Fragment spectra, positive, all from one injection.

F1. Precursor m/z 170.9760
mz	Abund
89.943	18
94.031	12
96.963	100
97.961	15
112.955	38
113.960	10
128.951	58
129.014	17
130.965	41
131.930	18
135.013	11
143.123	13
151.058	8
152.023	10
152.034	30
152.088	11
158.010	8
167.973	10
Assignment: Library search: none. No formula scored well. Eluted at 1.4 min.

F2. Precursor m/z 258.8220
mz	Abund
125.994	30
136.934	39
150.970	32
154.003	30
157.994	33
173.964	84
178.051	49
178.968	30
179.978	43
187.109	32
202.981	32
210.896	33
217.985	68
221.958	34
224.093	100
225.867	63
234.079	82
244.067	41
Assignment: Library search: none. No formula scored well. Eluted at 1.3 min.

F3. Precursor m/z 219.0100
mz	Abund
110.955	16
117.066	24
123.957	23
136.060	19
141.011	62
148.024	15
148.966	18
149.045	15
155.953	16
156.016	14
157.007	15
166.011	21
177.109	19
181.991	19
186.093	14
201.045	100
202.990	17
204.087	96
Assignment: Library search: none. No formula scored well. Eluted at 1.3 min.

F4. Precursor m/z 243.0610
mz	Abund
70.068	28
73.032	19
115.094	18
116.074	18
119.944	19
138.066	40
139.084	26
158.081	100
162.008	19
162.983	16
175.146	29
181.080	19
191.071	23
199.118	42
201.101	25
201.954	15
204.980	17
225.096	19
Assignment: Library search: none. No formula scored well. Fragments with one fitting formula: 138.066 C6H8N3O+. Eluted at 1.6 min.

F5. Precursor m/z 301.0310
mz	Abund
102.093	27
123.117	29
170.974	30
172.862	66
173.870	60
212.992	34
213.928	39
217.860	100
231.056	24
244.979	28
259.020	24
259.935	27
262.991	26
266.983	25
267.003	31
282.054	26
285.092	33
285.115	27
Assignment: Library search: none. No formula scored well. Losses from the precursor: C2H2O to 259.020. Eluted at 1.3 min.

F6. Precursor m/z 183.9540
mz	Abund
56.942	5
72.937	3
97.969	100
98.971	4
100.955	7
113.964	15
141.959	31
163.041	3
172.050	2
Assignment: Reads as inorganic or metal-containing ion. Estimated probability 0.80. Eluted at 1.3 min.

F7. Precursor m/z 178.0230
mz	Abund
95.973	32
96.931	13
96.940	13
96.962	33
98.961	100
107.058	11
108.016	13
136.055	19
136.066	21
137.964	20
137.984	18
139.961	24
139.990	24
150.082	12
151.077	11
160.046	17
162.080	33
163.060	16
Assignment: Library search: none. No formula scored well. Eluted at 1.4 min.

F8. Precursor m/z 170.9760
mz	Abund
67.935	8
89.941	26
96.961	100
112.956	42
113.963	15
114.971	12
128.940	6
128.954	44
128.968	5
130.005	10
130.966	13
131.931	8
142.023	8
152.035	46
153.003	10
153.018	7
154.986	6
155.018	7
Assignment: Reads as inorganic or metal-containing ion. Estimated probability 0.65. Eluted at 1.4 min.

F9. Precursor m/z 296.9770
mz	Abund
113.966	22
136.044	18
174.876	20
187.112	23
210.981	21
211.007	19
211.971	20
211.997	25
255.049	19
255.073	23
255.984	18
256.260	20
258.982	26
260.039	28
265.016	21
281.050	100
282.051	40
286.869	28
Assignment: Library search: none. No formula scored well. Eluted at 1.5 min.

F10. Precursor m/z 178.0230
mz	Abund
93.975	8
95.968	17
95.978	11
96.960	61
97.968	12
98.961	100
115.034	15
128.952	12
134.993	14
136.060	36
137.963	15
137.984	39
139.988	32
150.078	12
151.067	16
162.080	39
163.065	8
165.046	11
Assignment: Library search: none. No formula scored well. Eluted at 1.4 min.

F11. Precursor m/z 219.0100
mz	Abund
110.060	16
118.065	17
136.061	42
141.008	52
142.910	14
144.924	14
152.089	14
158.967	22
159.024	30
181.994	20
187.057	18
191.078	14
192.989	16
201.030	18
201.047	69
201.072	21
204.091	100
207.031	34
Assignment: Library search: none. No formula scored well. Eluted at 1.3 min.

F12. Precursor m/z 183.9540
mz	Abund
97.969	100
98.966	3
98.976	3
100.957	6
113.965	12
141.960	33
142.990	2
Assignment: Reads as inorganic or metal-containing ion. Estimated probability 0.80. Eluted at 1.4 min.

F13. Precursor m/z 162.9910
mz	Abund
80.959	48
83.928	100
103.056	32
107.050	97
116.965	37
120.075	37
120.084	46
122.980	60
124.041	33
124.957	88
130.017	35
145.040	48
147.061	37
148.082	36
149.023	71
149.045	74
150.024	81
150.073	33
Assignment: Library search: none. No formula scored well. Eluted at 1.3 min.

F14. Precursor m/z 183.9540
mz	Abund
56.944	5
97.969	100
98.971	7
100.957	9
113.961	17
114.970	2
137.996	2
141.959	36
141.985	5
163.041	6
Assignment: Reads as inorganic or metal-containing ion. Estimated probability 0.80. Eluted at 1.3 min.

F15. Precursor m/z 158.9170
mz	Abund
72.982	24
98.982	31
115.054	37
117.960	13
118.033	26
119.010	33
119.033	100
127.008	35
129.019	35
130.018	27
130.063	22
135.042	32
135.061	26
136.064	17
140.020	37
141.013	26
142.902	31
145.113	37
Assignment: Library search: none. No formula scored well. Eluted at 1.5 min.

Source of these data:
Organism: Lecanicillium psalliotae
Instrument: Xevo TQ MS
Study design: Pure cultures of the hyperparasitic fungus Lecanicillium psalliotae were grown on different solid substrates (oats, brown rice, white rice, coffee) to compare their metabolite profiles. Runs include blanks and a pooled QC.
Strain: H35
Medium: oats
Dataset: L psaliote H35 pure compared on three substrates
